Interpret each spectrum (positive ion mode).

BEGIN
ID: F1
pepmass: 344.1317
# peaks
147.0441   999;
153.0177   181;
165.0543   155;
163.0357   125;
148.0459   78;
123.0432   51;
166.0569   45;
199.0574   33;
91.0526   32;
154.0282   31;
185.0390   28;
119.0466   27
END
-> Tentatively Coumaroyl Hexoside, O=C(C=Cc1ccc(O)cc1)OC1OC(CO)C(O)C(O)C1O or a related isomer (C15H18O8, [M+NH4]+). Class: Cinnamic acids and derivatives. Retention 105 s.
Possible structures for C15H18O8 [M+NH4]+ (probability): 55% Coumaroyl Hexoside, O=C(C=Cc1ccc(O)cc1)OC1OC(CO)C(O)C(O)C1O; 5% O=C(C=Cc1ccccc1O)OC1OC(CO)C(O)C(O)C1O; 4% O=C(C=Cc1ccc(O)cc1)OCC1OC(O)C(O)C(O)C1O; 4% O=C(O)C=Cc1ccc(OC2OC(CO)C(O)C(O)C2O)cc1; 32% something else

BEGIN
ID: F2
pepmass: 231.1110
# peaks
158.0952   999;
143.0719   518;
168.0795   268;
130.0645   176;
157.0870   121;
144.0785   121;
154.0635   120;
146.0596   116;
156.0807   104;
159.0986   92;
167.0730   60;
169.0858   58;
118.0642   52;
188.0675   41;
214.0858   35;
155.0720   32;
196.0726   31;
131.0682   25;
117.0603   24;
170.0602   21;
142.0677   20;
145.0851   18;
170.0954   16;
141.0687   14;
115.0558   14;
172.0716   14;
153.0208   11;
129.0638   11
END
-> Low-mass fragments fit 156.0807 C11H10N+, 130.0645 C9H8N+, 118.0642 C8H8N+. Often a marker: 130.0645 (indole methylene); isomers are possible. Formula: undetermined. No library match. Retention 110 s.

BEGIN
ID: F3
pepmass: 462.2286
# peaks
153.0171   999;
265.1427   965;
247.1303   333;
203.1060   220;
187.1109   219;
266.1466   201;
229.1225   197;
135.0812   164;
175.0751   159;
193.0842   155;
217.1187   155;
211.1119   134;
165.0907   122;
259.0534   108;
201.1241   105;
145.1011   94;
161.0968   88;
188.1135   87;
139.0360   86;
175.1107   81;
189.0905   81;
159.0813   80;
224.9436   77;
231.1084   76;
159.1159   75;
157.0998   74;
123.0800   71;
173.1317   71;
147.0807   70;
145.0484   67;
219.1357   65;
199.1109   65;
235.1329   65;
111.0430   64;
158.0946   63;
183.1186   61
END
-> Low-mass fragments fit 159.1159 C12H15+, 145.1011 C11H13+, 135.0812 C9H11O+. Formula: undetermined. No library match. Retention 114 s.

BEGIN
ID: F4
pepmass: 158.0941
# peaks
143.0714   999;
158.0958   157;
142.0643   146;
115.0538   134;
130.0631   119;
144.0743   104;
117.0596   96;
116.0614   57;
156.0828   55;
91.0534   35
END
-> Neutral losses: C2H4 to 130.0631. Low-mass fragments fit 142.0643 C10H8N+, 115.0538 C9H7+. Formula: undetermined. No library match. Retention 117 s.

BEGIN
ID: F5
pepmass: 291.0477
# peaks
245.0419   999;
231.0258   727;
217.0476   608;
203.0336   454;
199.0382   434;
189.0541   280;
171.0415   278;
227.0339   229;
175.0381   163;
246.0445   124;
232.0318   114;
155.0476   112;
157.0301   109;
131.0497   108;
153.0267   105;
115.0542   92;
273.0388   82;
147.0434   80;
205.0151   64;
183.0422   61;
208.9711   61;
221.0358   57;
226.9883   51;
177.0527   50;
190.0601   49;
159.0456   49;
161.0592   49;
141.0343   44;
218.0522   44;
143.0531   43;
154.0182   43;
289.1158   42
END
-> Neutral losses: CH2O2 to 245.0419, C2H4O2 to 231.0258, C2H2O3 to 217.0476. Formula candidates: C12H12NaO7+ 0.53. The first would be C12H12O7 as [M+Na]+. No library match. Retention 123 s.

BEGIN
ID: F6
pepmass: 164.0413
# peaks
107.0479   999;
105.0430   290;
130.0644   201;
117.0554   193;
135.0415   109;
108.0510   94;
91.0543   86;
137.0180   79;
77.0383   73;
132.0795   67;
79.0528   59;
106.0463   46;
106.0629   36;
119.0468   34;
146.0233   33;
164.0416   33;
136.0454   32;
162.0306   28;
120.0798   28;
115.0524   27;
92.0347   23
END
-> Low-mass fragments fit 91.0543 C7H7+. Formula: undetermined. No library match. Retention 171 s.

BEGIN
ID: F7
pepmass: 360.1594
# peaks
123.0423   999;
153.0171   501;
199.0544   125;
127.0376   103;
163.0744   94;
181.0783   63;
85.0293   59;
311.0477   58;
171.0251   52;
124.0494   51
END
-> Low-mass fragments fit 85.0293 C4H5O2+. Formula candidates: C15H26N3O5S+ 0.14. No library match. Retention 176 s.

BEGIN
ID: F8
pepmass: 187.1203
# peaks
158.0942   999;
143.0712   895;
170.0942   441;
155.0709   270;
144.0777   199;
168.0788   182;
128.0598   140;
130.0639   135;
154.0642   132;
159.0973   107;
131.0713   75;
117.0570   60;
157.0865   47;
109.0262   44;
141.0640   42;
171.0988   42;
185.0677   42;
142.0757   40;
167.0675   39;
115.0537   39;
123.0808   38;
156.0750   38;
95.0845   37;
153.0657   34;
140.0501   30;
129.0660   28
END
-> Neutral losses: NH3 to 170.0942. Low-mass fragments fit 143.0712 C7H11O3+. Formula candidates: C10H16N2Na+ 0.20. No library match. Retention 179 s.

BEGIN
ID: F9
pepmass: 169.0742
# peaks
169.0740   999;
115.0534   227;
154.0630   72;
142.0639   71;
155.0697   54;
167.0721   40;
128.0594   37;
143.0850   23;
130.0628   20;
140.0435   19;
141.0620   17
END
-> Neutral losses: HCN to 142.0639. Low-mass fragments fit 115.0534 C9H7+. Formula: undetermined. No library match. Retention 182 s.

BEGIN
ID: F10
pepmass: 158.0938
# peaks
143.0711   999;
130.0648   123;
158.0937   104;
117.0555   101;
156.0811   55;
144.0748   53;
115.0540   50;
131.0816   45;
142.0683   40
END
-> Low-mass fragments fit 143.0711 C7H11O3+, 117.0555 C5H9O3+. Formula: undetermined. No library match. Retention 182 s.

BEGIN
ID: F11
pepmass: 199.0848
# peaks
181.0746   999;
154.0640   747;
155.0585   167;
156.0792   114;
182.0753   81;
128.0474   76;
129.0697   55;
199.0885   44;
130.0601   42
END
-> Neutral losses: H2O to 181.0746, HNCO to 156.0792, CH3NO to 154.0640. Low-mass fragments fit 129.0697 C10H9+. Formula: undetermined. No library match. Retention 183 s.

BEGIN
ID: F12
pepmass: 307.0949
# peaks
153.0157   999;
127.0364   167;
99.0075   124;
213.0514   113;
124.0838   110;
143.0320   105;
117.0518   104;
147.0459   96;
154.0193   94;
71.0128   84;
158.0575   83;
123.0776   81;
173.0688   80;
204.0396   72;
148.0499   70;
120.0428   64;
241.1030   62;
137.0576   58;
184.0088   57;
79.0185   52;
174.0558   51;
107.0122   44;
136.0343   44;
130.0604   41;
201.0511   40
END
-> Low-mass fragments fit 99.0075 C4H3O3+, 79.0185 C5H3O+, 71.0128 C3H3O2+. Formula: undetermined. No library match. Retention 184 s.

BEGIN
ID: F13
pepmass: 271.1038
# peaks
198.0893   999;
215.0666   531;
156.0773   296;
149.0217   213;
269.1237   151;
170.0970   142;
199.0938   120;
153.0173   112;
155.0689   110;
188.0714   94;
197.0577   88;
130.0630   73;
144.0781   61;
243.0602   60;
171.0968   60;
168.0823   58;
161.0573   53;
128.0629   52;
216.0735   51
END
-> Low-mass fragments fit 170.0970 C12H12N+. Formula candidates: C10H15N4O5+ 0.19. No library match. Retention 186 s.

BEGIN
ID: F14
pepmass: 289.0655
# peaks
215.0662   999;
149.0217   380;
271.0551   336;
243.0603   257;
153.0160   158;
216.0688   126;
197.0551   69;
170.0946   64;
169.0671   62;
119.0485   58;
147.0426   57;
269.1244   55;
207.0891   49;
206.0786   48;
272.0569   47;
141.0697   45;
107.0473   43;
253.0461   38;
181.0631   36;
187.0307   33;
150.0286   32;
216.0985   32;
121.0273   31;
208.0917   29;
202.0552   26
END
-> Neutral losses: H2O to 271.0551, CH2O2 to 243.0603. Formula: undetermined. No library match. Retention 187 s.

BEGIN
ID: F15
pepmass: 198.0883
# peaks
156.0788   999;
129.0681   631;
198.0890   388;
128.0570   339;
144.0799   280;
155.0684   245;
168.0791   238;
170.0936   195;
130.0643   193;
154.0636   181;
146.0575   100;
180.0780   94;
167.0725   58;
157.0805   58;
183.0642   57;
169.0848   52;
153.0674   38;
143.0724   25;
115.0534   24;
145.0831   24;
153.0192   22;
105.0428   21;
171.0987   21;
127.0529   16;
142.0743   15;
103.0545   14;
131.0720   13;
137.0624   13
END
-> Neutral losses: CO to 170.0936. Low-mass fragments fit 144.0799 C10H10N+, 130.0643 C9H8N+. Often a marker: 130.0643 (indole methylene); isomers are possible. Formula: undetermined. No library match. Retention 190 s.

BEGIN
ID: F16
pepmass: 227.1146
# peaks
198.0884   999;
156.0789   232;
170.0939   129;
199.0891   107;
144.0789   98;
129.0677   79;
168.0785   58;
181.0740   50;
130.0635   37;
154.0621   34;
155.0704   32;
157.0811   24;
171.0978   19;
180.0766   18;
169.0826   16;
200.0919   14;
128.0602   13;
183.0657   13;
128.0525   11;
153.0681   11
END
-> Formula: undetermined. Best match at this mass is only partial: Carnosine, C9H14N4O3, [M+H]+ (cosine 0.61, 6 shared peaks). Retention 192 s.

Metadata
Source given for the study: food metagenome
MS platform: maXis
Study design: Untargeted metabolomics of diverse complex food samples, including condiments, sauces, spices and sweeteners, extracted with ethanol. The study is a survey of food chemistry with no designed group comparison.
Preparation in this study: Standard ethanol extraction; C18 reversed-phase UHPLC on a Bruker maXis Impact, positive-mode LC-MS/MS.
Material: sumac
Method: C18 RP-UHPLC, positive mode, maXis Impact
Extract: ethanol
Project: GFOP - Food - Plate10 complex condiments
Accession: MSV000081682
